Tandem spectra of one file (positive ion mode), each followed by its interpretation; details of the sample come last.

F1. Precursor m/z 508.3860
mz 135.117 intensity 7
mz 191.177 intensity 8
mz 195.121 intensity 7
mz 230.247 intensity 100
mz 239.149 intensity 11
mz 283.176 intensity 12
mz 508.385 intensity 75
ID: Small ions: 135.117 C10H15+. Formula candidates: C26H54NO8+ 0.31. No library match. Eluted at 0.9 min.

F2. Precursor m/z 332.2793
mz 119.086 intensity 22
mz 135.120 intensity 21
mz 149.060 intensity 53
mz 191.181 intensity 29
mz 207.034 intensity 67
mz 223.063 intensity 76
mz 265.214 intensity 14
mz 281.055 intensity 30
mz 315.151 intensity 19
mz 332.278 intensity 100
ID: Tentative composition C18H38NO4+. A better scan would help confirm this. Eluted at 0.9 min.

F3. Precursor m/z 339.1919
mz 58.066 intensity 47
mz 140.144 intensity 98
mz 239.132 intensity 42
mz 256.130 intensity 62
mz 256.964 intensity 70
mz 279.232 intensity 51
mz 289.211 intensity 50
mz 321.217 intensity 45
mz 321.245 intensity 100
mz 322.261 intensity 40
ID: Small ions: 140.144 C9H18N+, 58.066 C3H8N+. Formula: undetermined. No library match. Eluted at 0.9 min.

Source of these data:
Organism: Mus musculus
Sample: strain: C57BL/6; time: 24 weeks of age; material: dorsal root ganglia; treatment: high-fat diet
Dataset: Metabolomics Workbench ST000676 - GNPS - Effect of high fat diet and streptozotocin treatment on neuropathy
